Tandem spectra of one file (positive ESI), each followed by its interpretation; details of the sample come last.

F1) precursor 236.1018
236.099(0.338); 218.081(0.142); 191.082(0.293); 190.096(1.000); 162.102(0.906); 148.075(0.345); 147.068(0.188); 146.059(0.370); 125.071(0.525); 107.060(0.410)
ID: Ion formula probably C11H14N3O3+. Observed at 1.1 min.
Peak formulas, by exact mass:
m/z 107.060 C6H7N2+
m/z 125.071 C6H9N2O+
m/z 146.059 C9H8NO+ loss of C2H6N2O2
m/z 147.068 C9H9NO+•
m/z 148.075 C9H10NO+ loss of C2H4N2O2
m/z 162.102 C9H12N3+ loss of C2H2O3
m/z 190.096 C10H12N3O+ loss of CH2O2
m/z 191.082 C10H11N2O2+ loss of CH3NO

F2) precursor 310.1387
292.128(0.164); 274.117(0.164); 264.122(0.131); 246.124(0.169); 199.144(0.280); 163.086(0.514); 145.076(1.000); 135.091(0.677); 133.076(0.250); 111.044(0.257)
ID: Losses from the precursor: H2O to 292.128, 2 H2O to 274.117. Formula candidates: C14H20N3O5+ (93% of fragment height). The first would be C14H19N3O5 as [M+H]+. If C14H20N3O5+: fragments: 292.128 C14H18N3O4+, 274.117 C14H16N3O3+, 246.124 C13H16N3O2+, 163.086 C9H11N2O+, 145.076 C9H9N2+, 133.076 C8H9N2+, 111.044 C6H7O2+. Observed at 1.0 min.

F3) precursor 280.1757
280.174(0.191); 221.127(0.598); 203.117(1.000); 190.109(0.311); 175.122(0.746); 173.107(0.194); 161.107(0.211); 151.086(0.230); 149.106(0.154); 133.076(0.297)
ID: By mass alone: 161.107 C10H13N2+, 149.106 C9H13N2+, 133.076 C8H9N2+. Observed at 0.9 min.

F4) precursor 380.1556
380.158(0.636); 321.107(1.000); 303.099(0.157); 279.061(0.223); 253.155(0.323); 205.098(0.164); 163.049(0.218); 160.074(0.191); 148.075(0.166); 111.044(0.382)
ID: Ion C16H22N5O6+, likely [M+H]+ of C16H21N5O6; structure open. Observed at 1.2 min.
Peak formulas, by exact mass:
m/z 111.044 C6H7O2+
m/z 148.075 C9H10NO+
m/z 160.074 C8H8N4+•
m/z 163.049 C8H7N2O2+
m/z 205.098 C11H13N2O2+
m/z 253.155 C13H21N2O3+
m/z 279.061 C12H11N2O6+
m/z 303.099 C15H15N2O5+ loss of CH7N3O
m/z 321.107 C15H17N2O6+ loss of CH5N3
m/z 380.158 C16H22N5O6+ precursor

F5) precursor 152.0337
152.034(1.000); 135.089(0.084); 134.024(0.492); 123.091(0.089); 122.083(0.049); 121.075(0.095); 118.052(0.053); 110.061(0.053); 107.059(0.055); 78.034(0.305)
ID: Ion formula probably C7H6NO3+. Observed at 1.1 min.
Possible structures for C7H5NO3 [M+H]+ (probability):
2-oxoazepine-3-carboxylic acid, O=C(O)c1ccccnc1=O (18%)
2-Nitrosobenzoic acid, O=Nc1ccccc1C(=O)O (4%)
other (78%)
Peak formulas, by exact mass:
m/z 78.034 C5H4N+ loss of C2H2O3
m/z 134.024 C7H4NO2+ loss of H2O
m/z 152.034 C7H6NO3+ precursor

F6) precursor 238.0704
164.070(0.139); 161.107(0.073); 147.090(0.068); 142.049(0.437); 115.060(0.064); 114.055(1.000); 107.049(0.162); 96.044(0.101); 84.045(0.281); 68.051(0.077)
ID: Tentatively O=C(CN1C(=O)CCC1C(=O)O)c1ccco1 or a related isomer (C11H11NO5, [M+H]+). A better scan would help confirm this. Observed at 1.0 min.
Possible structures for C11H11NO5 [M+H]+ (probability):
O=C(CN1C(=O)CCC1C(=O)O)c1ccco1 (36%)
other (64%)
Peak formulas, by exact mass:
m/z 96.044 C5H6NO+
m/z 107.049 C7H7O+
m/z 114.055 C5H8NO2+
m/z 142.049 C6H8NO3+ loss of C5H4O2
m/z 164.070 C9H10NO2+ loss of C2H2O3

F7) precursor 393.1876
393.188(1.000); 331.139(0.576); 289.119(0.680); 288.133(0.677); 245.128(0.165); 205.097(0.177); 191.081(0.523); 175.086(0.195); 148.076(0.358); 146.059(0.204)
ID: No confident match or formula. Observed at 0.8 min.

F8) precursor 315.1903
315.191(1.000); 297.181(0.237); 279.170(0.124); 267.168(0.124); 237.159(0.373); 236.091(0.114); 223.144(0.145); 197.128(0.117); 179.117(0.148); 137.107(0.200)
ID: Ion C15H27N2O5+, likely [M+H]+ of C15H26N2O5; structure open. Observed at 1.0 min.
Peak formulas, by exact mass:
m/z 137.107 C8H13N2+
m/z 179.117 C10H15N2O+
m/z 197.128 C10H17N2O2+
m/z 223.144 C12H19N2O2+ loss of C3H8O3
m/z 237.159 C13H21N2O2+ loss of C2H6O3
m/z 267.168 C14H23N2O3+ loss of CH4O2
m/z 279.170 C15H23N2O3+ loss of 2 H2O
m/z 297.181 C15H25N2O4+ loss of H2O
m/z 315.191 C15H27N2O5+ precursor

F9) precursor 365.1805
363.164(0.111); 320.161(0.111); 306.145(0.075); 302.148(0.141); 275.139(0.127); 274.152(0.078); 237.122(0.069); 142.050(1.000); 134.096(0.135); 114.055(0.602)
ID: Ion C17H25N4O5+, likely [M+H]+ of C17H24N4O5; structure open. Observed at 1.1 min.
Peak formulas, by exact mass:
m/z 114.055 C5H8NO2+
m/z 134.096 C9H12N+
m/z 142.050 C6H8NO3+
m/z 237.122 C12H17N2O3+
m/z 275.139 C15H19N2O3+ loss of C2H6N2O2
m/z 302.148 C16H20N3O3+ loss of CH5NO2
m/z 306.145 C15H20N3O4+ loss of C2H5NO
m/z 320.161 C16H22N3O4+ loss of CH3NO

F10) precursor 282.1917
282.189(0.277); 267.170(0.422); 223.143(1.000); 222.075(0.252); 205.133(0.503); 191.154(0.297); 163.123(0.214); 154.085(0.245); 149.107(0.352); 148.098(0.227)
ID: By mass alone: 149.107 C9H13N2+. Formula candidates: C13H24N5O2+ (79% of fragment height). Observed at 0.8 min.

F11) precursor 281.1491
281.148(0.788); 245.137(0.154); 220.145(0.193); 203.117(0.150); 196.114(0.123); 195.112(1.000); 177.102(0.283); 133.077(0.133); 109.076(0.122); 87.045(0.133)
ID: Ion formula probably C14H21N2O4+. Observed at 1.1 min.
Peak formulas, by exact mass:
m/z 109.076 C6H9N2+
m/z 177.102 C10H13N2O+
m/z 195.112 C10H15N2O2+ loss of C4H6O2
m/z 203.117 C12H15N2O+ loss of C2H6O3
m/z 281.148 C14H21N2O4+ precursor

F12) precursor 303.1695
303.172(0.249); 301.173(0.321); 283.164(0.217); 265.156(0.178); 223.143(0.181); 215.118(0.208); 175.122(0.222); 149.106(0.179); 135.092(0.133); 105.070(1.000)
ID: Losses from the precursor: HF to 283.164. By mass alone: 149.106 C9H13N2+, 105.070 C8H9+. Observed at 1.0 min.

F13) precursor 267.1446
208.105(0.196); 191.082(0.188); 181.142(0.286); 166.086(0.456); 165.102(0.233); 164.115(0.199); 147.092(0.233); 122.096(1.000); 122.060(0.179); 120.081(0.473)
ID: Ion C12H19N4O3+, likely [M+H]+ of C12H18N4O3; structure open. Observed at 1.1 min.
Peak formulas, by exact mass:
m/z 120.081 C8H10N+
m/z 122.060 C7H8NO+
m/z 122.096 C8H12N+
m/z 165.102 C9H13N2O+
m/z 166.086 C9H12NO2+
m/z 191.082 C10H11N2O2+ loss of C2H8N2O

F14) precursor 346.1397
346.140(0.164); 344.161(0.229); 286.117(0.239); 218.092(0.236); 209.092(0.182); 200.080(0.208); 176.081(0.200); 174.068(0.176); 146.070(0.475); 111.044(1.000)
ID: Ion C17H20N3O5+, likely [M+H]+ of C17H19N3O5; structure open. Observed at 1.2 min.
Peak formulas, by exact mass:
m/z 111.044 C6H7O2+
m/z 146.070 C8H8N3+
m/z 174.068 C11H10O2+•
m/z 176.081 C9H10N3O+
m/z 200.080 C8H12N2O4+•
m/z 209.092 C10H13N2O3+
m/z 218.092 C11H12N3O2+
m/z 286.117 C15H16N3O3+ loss of C2H4O2
m/z 346.140 C17H20N3O5+ precursor

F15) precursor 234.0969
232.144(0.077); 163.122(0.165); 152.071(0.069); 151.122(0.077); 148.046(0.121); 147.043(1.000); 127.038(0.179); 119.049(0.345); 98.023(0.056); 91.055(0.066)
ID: The ion is C9H16NO6+. Observed at 1.1 min.

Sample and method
Species: Solanum tuberosum
Instrument: maXis
Preparation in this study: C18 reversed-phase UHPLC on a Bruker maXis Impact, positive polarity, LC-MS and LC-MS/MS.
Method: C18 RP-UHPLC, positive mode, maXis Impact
Project: Food potato 2018
Tags: Food, potato
MassIVE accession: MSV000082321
